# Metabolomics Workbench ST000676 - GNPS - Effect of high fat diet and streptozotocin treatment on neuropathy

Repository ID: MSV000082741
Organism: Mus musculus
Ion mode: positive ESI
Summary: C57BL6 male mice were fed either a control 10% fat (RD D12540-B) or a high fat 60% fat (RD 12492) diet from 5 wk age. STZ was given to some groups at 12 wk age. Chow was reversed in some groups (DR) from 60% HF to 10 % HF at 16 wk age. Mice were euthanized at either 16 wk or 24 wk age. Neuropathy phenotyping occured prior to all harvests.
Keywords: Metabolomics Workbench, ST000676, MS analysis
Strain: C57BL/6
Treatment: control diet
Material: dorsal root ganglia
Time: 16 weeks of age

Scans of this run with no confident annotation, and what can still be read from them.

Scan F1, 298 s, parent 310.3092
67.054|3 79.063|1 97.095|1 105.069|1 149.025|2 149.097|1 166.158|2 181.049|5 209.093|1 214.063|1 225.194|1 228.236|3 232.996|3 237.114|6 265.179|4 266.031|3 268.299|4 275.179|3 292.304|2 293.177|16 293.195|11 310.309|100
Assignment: Losses from the precursor: C2H2O to 268.299. By mass alone: 166.158 C11H20N+, 67.054 C5H7+. No confident formula. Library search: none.

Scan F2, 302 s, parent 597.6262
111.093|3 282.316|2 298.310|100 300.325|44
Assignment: Candidate ion formulas, none certain: C38H81N2O2+ 0.27. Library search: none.

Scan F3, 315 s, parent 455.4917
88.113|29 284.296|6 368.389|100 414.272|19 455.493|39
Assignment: Candidate ion formulas, none certain: C29H63N2O+ 0.68. Top candidate: [M+H]+ of C29H62N2O. Assuming C29H63N2O+: peaks explained: 368.389 C24H50NO+, 284.296 C18H38NO+, 88.113 C5H14N+. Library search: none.

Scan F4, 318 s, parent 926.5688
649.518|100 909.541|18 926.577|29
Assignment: Ion C49H85NO13P+, likely [M+NH4]+ of C49H81O13P; structure open. Likely class: Glycerophospholipids.

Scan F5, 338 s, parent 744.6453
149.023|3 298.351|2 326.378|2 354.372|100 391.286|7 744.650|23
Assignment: Candidate ion formulas, none certain: C47H86NO5+ 0.25. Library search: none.

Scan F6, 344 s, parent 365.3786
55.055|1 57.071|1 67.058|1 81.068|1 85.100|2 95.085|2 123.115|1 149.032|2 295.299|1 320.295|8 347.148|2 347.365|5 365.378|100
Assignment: By mass alone: 95.085 C7H11+, 55.055 C4H7+. No confident formula. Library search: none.

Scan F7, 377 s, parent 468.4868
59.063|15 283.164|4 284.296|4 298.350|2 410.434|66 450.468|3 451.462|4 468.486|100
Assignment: Candidate ion formulas, none certain: C29H62N3O+ 0.84. Top candidate: [M+H]+ of C29H61N3O. Assuming C29H62N3O+: peaks explained: 451.462 C29H59N2O+, 410.434 C27H56NO+, 284.296 C18H38NO+. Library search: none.

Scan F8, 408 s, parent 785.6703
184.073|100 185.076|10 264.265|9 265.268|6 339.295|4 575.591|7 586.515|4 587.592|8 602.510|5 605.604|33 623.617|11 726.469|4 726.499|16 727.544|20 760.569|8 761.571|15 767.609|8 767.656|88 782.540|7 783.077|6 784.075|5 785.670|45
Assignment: Losses from the precursor: C6H10O5 to 623.617, C6H12O6 to 605.604. No confident formula. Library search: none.
